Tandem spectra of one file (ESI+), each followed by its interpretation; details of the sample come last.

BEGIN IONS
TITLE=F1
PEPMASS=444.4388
95.085 8 C7H11+
97.064 13 C6H9O+
97.101 13 C7H13+
109.101 17 C8H13+
111.116 12 C8H15+
115.075 100 C6H11O2+
123.116 14 C9H15+
178.123 12
183.104 6
191.106 58
192.110 15
284.159 6
296.933 7
334.176 8
388.357 13
END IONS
Tentative composition C27H58NO3+. This scan alone may not settle the call. tR 2954 s.
Chance of each structure for C27H54O3 [M+NH4]+: 12% octyl 10-hydroxy-9-methyloctadecanoate, CCCCCCCCOC(=O)CCCCCCCC(C)C(O)CCCCCCCC | 5% decyl 8-hydroxyheptadecanoate, CCCCCCCCCCOC(=O)CCCCCCC(O)CCCCCCCCC | 3% pentadecyl 7-hydroxydodecanoate, CCCCCCCCCCCCCCCOC(=O)CCCCCC(O)CCCCC | 80% not listed

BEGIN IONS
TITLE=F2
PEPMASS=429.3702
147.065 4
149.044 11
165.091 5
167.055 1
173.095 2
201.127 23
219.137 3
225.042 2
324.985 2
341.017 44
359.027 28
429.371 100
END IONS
Likely siloxane background ion. tR 2979 s.

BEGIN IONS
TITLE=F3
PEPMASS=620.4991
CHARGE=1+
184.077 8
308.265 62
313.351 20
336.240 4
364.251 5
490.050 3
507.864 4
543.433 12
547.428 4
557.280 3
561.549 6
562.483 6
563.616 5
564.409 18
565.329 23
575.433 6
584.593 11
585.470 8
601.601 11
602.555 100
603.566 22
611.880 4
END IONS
The ion is C34H71NO6P+. This scan alone may not settle the call. tR 2987 s.

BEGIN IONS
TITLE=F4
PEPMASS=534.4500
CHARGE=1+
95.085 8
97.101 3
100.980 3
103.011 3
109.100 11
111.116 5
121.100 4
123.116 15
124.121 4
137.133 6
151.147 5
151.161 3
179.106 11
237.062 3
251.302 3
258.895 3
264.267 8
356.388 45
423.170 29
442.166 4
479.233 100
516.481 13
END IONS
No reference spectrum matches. No confident formula. Low-mass fragments fit 137.133 C10H17+, 123.116 C9H15+, 109.100 C8H13+, 95.085 C7H11+. tR 2989 s.

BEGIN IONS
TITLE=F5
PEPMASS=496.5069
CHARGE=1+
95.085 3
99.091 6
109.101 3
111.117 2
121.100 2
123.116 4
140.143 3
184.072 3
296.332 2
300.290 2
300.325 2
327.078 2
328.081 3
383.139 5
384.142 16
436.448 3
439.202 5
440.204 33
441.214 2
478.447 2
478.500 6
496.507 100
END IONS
Tentative composition C32H66NO2+. This scan alone may not settle the call. tR 3006 s.

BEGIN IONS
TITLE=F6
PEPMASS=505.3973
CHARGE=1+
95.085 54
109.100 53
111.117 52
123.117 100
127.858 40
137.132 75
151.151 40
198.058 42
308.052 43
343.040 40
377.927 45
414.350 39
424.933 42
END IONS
Tentative composition C30H53N2O4+. tR 3010 s.

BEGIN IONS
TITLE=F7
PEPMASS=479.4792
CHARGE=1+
95.085 44 C7H11+
97.101 73 C7H13+
109.101 100 C8H13+
111.116 79 C8H15+
121.101 6 C9H13+
123.116 73 C9H15+
125.132 36 C9H17+
127.111 17 C8H15O+
135.116 6 C10H15+
137.132 53 C10H17+
139.148 9 C10H19+
149.132 15 C11H17+
151.148 74 C11H19+
165.163 26 C12H21+
177.163 6 C13H21+
179.179 12 C13H23+
191.179 17 C14H23+
193.195 13 C14H25+
233.226 8 C17H29+
367.108 20
423.170 56
423.337 25
END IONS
Tentative composition C32H63O2+. This scan alone may not settle the call. tR 3011 s.

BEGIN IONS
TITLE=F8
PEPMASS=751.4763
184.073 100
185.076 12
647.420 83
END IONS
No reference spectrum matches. Formula candidates: C33H71N2O16+ 0.11. tR 3015 s.

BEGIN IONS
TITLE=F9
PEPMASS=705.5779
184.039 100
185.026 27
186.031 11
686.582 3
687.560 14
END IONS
Tentative composition C40H82O7P+. This scan alone may not settle the call. Some main peaks are unassigned, so the spectrum may be mixed. tR 3019 s.

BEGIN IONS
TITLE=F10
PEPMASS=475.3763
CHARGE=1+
95.085 6 C7H11+
97.101 6 C7H13+
107.085 3
109.101 10 C8H13+
111.117 5 C8H15+
121.101 5 C9H13+
123.080 5 C8H11O+
123.116 11 C9H15+
135.080 3
135.117 3
137.096 4
137.132 6 C10H17+
149.023 96 C8H5O3+
149.060 5 C9H9O2+
149.133 3
151.148 5 C11H19+
163.148 4
167.034 4
307.108 3
363.171 17
419.233 100
457.443 3
END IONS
The ion is C30H51O4+. Likely class: Benzene and substituted derivatives. tR 3024 s.

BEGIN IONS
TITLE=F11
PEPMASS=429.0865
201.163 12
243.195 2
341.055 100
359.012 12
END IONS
Likely siloxane background ion. This scan alone may not settle the call. tR 3048 s.

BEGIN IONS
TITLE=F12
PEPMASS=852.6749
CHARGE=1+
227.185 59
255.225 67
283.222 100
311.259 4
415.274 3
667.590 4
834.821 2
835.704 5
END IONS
The ion is C46H94NO12+. This scan alone may not settle the call. Some main peaks are unassigned, so the spectrum may be mixed. tR 3081 s.

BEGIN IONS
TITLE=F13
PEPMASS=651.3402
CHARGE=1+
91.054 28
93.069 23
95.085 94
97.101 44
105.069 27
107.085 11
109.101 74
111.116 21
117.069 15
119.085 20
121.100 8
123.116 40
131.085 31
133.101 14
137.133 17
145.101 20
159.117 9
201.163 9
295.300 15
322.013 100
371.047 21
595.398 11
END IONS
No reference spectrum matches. No confident formula. Low-mass fragments fit 159.117 C12H15+, 145.101 C11H13+, 137.133 C10H17+, 133.101 C10H13+, 131.085 C10H11+, 123.116 C9H15+, 121.100 C9H13+, 119.085 C9H11+, 117.069 C9H9+, 111.116 C8H15+, 109.101 C8H13+, 107.085 C8H11+, 105.069 C8H9+, 97.101 C7H13+, 95.085 C7H11+, 93.069 C7H9+, 91.054 C7H7+. Often a marker: 91.054 (benzyl or tropylium); isomers are possible. tR 3088 s.

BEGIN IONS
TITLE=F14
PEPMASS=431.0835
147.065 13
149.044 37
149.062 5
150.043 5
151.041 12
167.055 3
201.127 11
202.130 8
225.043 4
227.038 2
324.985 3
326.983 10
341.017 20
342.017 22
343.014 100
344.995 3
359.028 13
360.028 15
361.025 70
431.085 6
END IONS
Likely metal adduct ion. tR 3093 s.

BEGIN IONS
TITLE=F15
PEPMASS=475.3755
95.085 6 C7H11+
97.101 7 C7H13+
109.101 7 C8H13+
111.116 6 C8H15+
121.101 4
123.116 10 C9H15+
125.096 4
125.132 3
135.116 3
137.132 5 C10H17+
139.111 3
149.023 100 C8H5O3+
149.133 3
151.148 5 C11H19+
153.091 3
163.147 4
167.033 5 C8H7O4+
307.109 4
363.171 19
417.410 3
419.232 17
457.438 6
END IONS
C30H51O4+; most likely C30H50O4 as [M+H]+. No structure assigned. Likely class: Benzene and substituted derivatives. tR 3094 s.
Chance of each structure for C30H50O4 [M+H]+: 8% Diundecyl phthalate, CCCCCCCCCCCOC(=O)c1ccccc1C(=O)OCCCCCCCCCCC | 6% 2-docosoxycarbonylbenzoic acid, CCCCCCCCCCCCCCCCCCCCCCOC(=O)c1ccccc1C(=O)O | 86% not listed

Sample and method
Sample origin: Homo sapiens
MS platform: LTQ Orbitrap Velos
Preparation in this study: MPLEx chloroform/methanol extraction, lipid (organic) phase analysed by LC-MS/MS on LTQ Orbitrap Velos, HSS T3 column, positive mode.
Time: 36 h
Material: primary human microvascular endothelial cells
Treatment: mock infection
Extract: MPLEx chloroform phase (lipids)
Method: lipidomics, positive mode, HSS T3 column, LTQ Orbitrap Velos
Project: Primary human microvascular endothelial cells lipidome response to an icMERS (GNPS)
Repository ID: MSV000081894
